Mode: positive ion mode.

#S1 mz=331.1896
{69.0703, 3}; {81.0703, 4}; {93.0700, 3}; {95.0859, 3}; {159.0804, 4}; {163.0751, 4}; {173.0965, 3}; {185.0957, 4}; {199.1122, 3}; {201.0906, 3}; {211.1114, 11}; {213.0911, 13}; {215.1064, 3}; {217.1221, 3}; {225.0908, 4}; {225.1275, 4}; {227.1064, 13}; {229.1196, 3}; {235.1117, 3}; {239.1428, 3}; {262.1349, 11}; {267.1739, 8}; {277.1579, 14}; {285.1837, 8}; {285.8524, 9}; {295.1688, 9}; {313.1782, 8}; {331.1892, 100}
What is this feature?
By mass alone: 95.0859 C7H11+, 93.0700 C7H9+, 81.0703 C6H9+, 69.0703 C5H9+. Retention 210 s.

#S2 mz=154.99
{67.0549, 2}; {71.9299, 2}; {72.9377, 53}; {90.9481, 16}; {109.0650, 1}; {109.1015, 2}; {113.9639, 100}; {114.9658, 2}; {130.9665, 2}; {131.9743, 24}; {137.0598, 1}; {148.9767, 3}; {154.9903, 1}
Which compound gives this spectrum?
Reads as inorganic or metal-containing ion. Retention 214 s.

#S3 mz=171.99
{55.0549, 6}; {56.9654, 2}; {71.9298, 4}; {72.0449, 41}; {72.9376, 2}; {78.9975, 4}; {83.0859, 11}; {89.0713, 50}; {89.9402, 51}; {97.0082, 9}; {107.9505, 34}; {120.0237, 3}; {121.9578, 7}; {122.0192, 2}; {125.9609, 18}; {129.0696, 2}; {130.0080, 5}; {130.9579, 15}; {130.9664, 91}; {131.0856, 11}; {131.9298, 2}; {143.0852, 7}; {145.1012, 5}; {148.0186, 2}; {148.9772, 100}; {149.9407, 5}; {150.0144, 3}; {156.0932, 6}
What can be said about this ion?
Reads as inorganic or metal-containing ion. Retention 210 s.

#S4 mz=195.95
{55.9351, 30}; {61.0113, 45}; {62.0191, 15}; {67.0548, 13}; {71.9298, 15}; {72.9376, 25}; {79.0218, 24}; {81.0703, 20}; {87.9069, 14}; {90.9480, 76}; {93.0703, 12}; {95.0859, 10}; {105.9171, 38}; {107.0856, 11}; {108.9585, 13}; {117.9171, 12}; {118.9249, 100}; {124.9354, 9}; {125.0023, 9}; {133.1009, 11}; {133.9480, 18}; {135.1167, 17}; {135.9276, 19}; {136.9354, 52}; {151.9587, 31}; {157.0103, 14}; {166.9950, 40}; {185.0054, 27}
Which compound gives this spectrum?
Likely iron adduct ion: FeC4H4N4S+. A better scan would help confirm this. Retention 212 s.

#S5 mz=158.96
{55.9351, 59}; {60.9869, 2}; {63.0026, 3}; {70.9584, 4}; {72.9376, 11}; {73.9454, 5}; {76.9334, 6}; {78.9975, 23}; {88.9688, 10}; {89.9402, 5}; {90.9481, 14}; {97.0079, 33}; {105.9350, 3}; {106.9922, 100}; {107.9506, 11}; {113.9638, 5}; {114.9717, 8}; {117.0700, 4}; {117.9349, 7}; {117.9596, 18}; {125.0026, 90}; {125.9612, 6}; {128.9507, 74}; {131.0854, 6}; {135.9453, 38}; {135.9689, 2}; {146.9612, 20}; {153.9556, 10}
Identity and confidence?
Reads as inorganic or metal-containing ion. Retention 213 s.

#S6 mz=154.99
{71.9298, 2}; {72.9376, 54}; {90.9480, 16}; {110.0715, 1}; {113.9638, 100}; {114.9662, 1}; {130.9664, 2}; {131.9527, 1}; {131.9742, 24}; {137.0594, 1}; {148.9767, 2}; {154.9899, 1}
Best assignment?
Reads as inorganic or metal-containing ion. Retention 210 s.

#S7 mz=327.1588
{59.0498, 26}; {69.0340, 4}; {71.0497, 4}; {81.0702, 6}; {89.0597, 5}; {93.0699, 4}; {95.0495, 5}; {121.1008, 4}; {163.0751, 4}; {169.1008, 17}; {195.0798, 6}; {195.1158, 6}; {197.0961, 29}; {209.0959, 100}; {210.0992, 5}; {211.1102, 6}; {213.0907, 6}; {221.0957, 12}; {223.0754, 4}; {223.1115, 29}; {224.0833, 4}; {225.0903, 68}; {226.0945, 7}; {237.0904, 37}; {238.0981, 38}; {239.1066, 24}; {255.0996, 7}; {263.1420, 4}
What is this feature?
By mass alone: 95.0495 C6H7O+, 89.0597 C4H9O2+, 81.0702 C6H9+, 59.0498 C3H7O+. Retention 212 s.

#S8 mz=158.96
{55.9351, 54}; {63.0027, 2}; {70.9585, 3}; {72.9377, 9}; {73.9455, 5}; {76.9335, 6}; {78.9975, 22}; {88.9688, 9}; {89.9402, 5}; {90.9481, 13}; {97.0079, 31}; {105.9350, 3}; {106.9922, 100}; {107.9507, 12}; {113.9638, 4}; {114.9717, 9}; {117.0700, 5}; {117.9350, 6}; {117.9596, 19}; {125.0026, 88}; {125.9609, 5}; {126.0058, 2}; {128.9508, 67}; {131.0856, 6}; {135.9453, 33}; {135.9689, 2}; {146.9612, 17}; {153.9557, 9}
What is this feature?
Reads as inorganic or metal-containing ion. Retention 216 s.

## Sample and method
Species: Euphorbiaceae
Instrument: Q-Exactive Plus
Study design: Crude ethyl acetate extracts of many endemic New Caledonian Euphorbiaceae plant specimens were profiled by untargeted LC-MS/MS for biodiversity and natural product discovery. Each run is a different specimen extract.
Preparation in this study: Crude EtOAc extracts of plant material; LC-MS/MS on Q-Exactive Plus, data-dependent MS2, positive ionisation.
Material: plant crude extract
Setting: New Caledonia
Method: Q-Exactive Plus, ddMS2, positive mode
Extract: ethyl acetate
Title: New Caledonian Euphorbiaceae part2
